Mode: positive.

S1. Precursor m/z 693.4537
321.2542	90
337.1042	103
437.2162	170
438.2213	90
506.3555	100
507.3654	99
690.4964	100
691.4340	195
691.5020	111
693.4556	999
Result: Composition C37H66NaO10+; not identified further. Another ion of the same compound would help confirm this. RT = 501 s

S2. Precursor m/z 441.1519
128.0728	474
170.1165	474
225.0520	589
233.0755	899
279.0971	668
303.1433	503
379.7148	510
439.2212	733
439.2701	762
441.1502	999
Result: Composition C22H26NaO8+; not identified further. Another ion of the same compound would help confirm this. Some main peaks are unassigned, so the spectrum may be mixed. RT = 224 s

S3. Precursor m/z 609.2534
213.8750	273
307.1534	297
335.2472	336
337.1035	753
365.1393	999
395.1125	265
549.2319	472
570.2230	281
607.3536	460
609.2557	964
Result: Neutral losses: C2H4O2 to 549.2319. RT = 291 s

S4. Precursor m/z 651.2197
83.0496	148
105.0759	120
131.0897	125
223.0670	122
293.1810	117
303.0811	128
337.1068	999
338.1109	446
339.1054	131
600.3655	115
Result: C36H36NaO10+; most likely C18H18O5 as [2M+Na]+. No structure assigned. Another ion of the same compound would help confirm this. Confidence 0.70. RT = 262 s.
Peak formulas, by exact mass: 83.0496: C5H7O+

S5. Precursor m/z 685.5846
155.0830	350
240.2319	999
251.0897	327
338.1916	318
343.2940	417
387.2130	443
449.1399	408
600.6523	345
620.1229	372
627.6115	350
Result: Composition C38H77N4O6+; not identified further. A better scan would help confirm this. RT = 284 s

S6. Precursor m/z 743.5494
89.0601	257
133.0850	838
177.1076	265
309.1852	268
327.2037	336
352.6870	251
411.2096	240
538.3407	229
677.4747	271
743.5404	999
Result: Small ions: 89.0601 C4H9O2+. RT = 440 s

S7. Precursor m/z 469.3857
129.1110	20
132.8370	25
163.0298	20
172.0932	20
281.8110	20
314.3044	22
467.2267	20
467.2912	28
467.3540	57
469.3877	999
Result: Unassigned. RT = 523 s

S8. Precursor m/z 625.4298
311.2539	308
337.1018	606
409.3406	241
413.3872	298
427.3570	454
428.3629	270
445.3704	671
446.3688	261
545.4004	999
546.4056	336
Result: No confident match or formula. RT = 423 s

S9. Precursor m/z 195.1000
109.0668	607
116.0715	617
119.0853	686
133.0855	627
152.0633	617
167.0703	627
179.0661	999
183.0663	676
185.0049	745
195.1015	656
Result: Tentative composition C11H15O3+. Another ion of the same compound would help confirm this. Some main peaks are unassigned, so the spectrum may be mixed. RT = 151 s

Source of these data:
Species: Homo sapiens
Instrument: maXis (Bruker Daltonics maXis series)
Preparation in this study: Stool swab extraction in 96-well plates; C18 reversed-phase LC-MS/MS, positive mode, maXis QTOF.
Material: human stool
Data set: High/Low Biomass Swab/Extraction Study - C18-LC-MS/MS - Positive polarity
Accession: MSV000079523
